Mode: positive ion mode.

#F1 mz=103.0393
• 43.018; 100 "C2H3O+ loss of C2H4O2"
• 51.023; 5
• 57.034; 28 "C3H5O+ loss of CH2O2"
• 58.065; 7
• 59.070; 10
• 77.039; 44
• 85.029; 40 "C4H5O2+ loss of H2O"
• 103.039; 7 "C4H7O3+ (precursor)"
Call: Tentatively Acetoacetic acid, CC(=O)CC(=O)O (C4H6O3, [M+H]+). It comes off at 1071 s.
Possible structures for C4H6O3 [M+H]+ (probability): Acetoacetic acid, CC(=O)CC(=O)O, p=0.60; something else, p=0.40

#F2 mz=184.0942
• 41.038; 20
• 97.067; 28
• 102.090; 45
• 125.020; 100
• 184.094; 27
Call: Best ion formula, uncertain: C7H15NNaO3+. This scan alone may not settle the call. It comes off at 1063 s.

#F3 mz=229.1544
• 58.064; 7 "C3H8N+ loss of C8H13NO3"
• 60.081; 8 "C3H10N+ protonated trimethylamine"
• 70.066; 32 "C4H8N+ pyrrolinium (proline/pyrrolidine immonium)"
• 114.056; 4 "C5H8NO2+ loss of C6H13NO"
• 114.093; 6
• 124.076; 7 "C7H10NO+ loss of C4H11NO2"
• 142.086; 37 "C7H12NO2+ loss of C4H9NO"
• 170.080; 4
• 229.153; 100 "C11H21N2O3+ (precursor)"
Call: Likely Tmap, CC(C(=O)N1CCCC1C(=O)[O-])[N+](C)(C)C (C11H21N2O3, [M]+). Class: Carboxylic acids and derivatives. It comes off at 1054 s.
Possible structures for C11H20N2O3 [M]+ (probability): Tmap, CC(C(=O)N1CCCC1C(=O)[O-])[N+](C)(C)C, p=0.70; something else, p=0.30

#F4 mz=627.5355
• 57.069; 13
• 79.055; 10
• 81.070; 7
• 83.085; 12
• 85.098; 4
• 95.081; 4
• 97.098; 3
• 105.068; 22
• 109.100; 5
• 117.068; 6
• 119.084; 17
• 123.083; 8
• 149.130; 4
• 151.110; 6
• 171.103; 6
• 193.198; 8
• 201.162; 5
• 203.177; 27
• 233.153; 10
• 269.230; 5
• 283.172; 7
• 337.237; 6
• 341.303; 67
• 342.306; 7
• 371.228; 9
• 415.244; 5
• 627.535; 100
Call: Best ion formula, uncertain: C41H71O4+. It comes off at 1101 s.

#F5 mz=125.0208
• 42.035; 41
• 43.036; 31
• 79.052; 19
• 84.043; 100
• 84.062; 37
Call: Best ion formula, uncertain: C4H6NaO3+. This ion alone may not settle the call. Much of the strong signal is not assigned to this ion. It comes off at 1081 s.

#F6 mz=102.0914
• 58.066; 100 "C3H8N+ loss of C2H4O"
• 59.073; 79
• 102.091; 14 "C5H12NO+ (precursor)"
Call: Likely Glycine betaine aldehyde, C[N+](C)(C)CC=O or a close isomer (C5H12NO, [M]+). It comes off at 1075 s.
Possible structures for C5H12NO [M]+ (probability): Glycine betaine aldehyde, C[N+](C)(C)CC=O, p=0.46; something else, p=0.54

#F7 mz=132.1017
• 41.039; 45 "C3H5+ loss of C3H9NO2"
• 43.055; 60 "C3H7+ loss of C3H7NO2"
• 44.050; 64 "C2H6N+ loss of C4H8O2"
• 58.065; 23 "C3H8N+ loss of C3H6O2"
• 62.929; 47
• 86.097; 100 "C5H12N+ loss of CH2O2"
• 104.057; 24
Call: Tentatively Leucine, CC(C)CC(N)C(=O)O or a related isomer (C6H13NO2, [M+H]+). It comes off at 1068 s.
Possible structures for C6H13NO2 [M+H]+ (probability): Leucine, CC(C)CC(N)C(=O)O, p=0.61; Isoleucine, CCC(C)C(N)C(=O)O, p=0.13; something else, p=0.26

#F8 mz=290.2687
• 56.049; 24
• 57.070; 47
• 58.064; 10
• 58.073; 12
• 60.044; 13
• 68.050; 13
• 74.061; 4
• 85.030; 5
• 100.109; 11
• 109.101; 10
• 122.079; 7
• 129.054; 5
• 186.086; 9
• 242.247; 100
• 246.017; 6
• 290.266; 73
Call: Tentative formulas, best first: C16H36NO3+, score 0.71. Assuming C16H36NO3+: fragments: 242.247 C15H32NO+, 109.101 C8H13+, 68.050 C4H6N+, 60.044 C2H6NO+, 57.070 C4H9+, 56.049 C3H6N+. It comes off at 1108 s.

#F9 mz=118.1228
• 44.050; 97 "C2H6N+ loss of C4H10O"
• 45.034; 57 "C2H5O+ loss of C4H11N"
• 46.066; 10 "C2H8N+ loss of C4H8O"
• 58.065; 73 "C3H8N+ loss of C3H8O"
• 59.074; 100
• 72.081; 81 "C4H10N+ loss of C2H6O"
• 74.059; 6
• 74.097; 27 "C4H12N+ loss of C2H4O"
• 91.054; 8
• 100.112; 94 "C6H14N+ loss of H2O"
• 118.123; 24 "C6H16NO+ (precursor)"
Call: Likely N,N-Diethylethanolamine, CCN(CC)CCO (C6H15NO, [M+H]+). Class: Organonitrogen compounds. It comes off at 1123 s.
Possible structures for C6H15NO [M+H]+ (probability): N,N-Diethylethanolamine, CCN(CC)CCO, p=0.80; something else, p=0.20

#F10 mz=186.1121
• 41.039; 42 "C3H5+ loss of C6H11NO3"
• 42.042; 5
• 57.070; 57 "C4H9+ loss of C5H7NO3"
• 67.056; 23
• 74.060; 25 "C3H8NO+ loss of C6H8O2"
• 74.096; 50 "C4H12N+ loss of C5H4O3"
• 83.959; 5
• 94.065; 5 "C6H8N+ loss of C3H8O3"
• 95.049; 59 "C6H7O+ loss of C3H9NO2"
• 99.043; 7
• 108.082; 15
• 122.098; 12
• 126.091; 60 "C7H12NO+ loss of C2H4O2"
• 128.144; 24
• 130.159; 100
• 151.096; 10
• 167.938; 9
• 168.102; 55 "C9H14NO2+ loss of H2O"
• 186.111; 58 "C9H16NO3+ (precursor)"
Call: Ion C9H16NO3+, likely [M+H]+ of C9H15NO3; structure open. It comes off at 1083 s.
Possible structures for C9H15NO3 [M+H]+ (probability): Ecgonine, CN1C2CCC1C(C(=O)O)C(O)C2, p=0.11; something else, p=0.89

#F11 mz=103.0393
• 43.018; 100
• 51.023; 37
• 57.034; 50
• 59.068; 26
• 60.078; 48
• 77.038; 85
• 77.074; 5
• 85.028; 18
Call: Tentatively Acetoacetic acid, CC(=O)CC(=O)O (C4H6O3, [M+H]+). It comes off at 1035 s.

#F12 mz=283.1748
• 45.034; 100 "C2H5O+"
• 83.085; 8 "C6H11+"
• 89.059; 83 "C4H9O2+ loss of C8H18O5"
• 133.085; 20
• 221.163; 9
Call: Tentatively Hexaethylene glycol, OCCOCCOCCOCCOCCOCCO (C12H26O7, [M+H]+). Class: Organooxygen compounds. It comes off at 1080 s.
Possible structures for C12H26O7 [M+H]+ (probability): Hexaethylene glycol, OCCOCCOCCOCCOCCOCCO, p=0.69; something else, p=0.31

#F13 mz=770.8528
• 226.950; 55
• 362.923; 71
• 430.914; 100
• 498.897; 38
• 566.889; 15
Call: Likely salt cluster ion: C11H7O18F6Na10+. It comes off at 1041 s.

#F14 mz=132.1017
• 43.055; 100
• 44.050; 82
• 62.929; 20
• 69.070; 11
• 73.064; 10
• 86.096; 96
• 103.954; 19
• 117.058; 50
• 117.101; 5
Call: Composition C6H14NO2+; not identified further. This scan alone may not settle the call. It comes off at 1103 s.

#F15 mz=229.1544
• 55.055; 6 "C4H7+ loss of C7H14N2O3"
• 58.066; 8 "C3H8N+ loss of C8H13NO3"
• 60.081; 18 "C3H10N+ loss of C8H11NO3"
• 70.066; 24 "C4H8N+ loss of C7H13NO3"
• 83.084; 2
• 95.059; 3
• 109.076; 2 "C6H9N2+ loss of C5H12O3"
• 113.071; 3 "C5H9N2O+ loss of C6H12O2"
• 114.052; 3
• 114.090; 3
• 124.075; 7 "C7H10NO+ loss of C4H11NO2"
• 142.086; 46 "C7H12NO2+ loss of C4H9NO"
• 149.084; 4
• 170.077; 2
• 189.111; 3
• 201.158; 3
• 229.154; 100 "C11H21N2O3+ (precursor)"
Call: Tentatively Tmap, CC(C(=O)N1CCCC1C(=O)[O-])[N+](C)(C)C (C11H21N2O3, [M]+). It comes off at 1091 s.
Possible structures for C11H20N2O3 [M]+ (probability): Tmap, CC(C(=O)N1CCCC1C(=O)[O-])[N+](C)(C)C, p=0.68; something else, p=0.32

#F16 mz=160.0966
• 58.065; 24 "C3H8N+ dimethyliminium"
• 70.065; 3 "C4H8N+ pyrrolinium (proline/pyrrolidine immonium)"
• 85.028; 3 "C4H5O2+ loss of C3H9NO"
• 88.076; 66 "C4H10NO+ loss of C3H4O2"
• 102.054; 5
• 116.047; 8
• 160.096; 100 "C7H14NO3+ (precursor)"
Call: Likely Betonicine, C[N+]1(C)CC(O)CC1C(=O)[O-] (C7H13NO3, [M+H]+). It comes off at 1058 s.
Possible structures (probability): Betonicine, C[N+]1(C)CC(O)CC1C(=O)[O-] as [M+H]+, p=0.84; 4-methyl-1,4-oxazepane-6-carboxylic acid, CN1CCOCC(C(=O)O)C1 as [M+H]+, p=0.05; 4-hydroxy-1,1-dimethyl-3-pyrrolidin-1-iumcarboxylic acid, C[N+]1(C)CC(O)C(C(=O)O)C1 as [M]+, p=0.04; something else, p=0.07

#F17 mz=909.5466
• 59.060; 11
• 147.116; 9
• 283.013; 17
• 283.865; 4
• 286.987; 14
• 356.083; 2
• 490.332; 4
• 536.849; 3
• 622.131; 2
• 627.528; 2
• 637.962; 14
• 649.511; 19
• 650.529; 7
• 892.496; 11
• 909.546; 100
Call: Ion C47H83NaO13P+, likely [M+Na]+ of C47H83O13P; structure open. It comes off at 1118 s.

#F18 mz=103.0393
• 41.039; 8 "C3H5+ loss of CH2O3"
• 43.018; 100 "C2H3O+ loss of C2H4O2"
• 57.033; 31 "C3H5O+ loss of CH2O2"
• 58.065; 11
• 77.039; 42
• 85.028; 21 "C4H5O2+ loss of H2O"
• 103.037; 6
Call: Tentatively Acetoacetic acid, CC(=O)CC(=O)O (C4H6O3, [M+H]+). It comes off at 1104 s.
Possible structures for C4H6O3 [M+H]+ (probability): Acetoacetic acid, CC(=O)CC(=O)O, p=0.60; something else, p=0.40

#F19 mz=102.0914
• 44.052; 5
• 58.066; 100 "C3H8N+ loss of C2H4O"
• 59.073; 86
• 102.091; 14 "C5H12NO+ (precursor)"
Call: Likely Glycine betaine aldehyde, C[N+](C)(C)CC=O or a close isomer (C5H12NO, [M]+). Class: Organonitrogen compounds. It comes off at 1043 s.
Possible structures for C5H12NO [M]+ (probability): Glycine betaine aldehyde, C[N+](C)(C)CC=O, p=0.47; something else, p=0.53

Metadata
Source: Homo sapiens
Mass spectrometer: 6545 Q-TOF LC/MS
Dose: 10 uL injection
Title: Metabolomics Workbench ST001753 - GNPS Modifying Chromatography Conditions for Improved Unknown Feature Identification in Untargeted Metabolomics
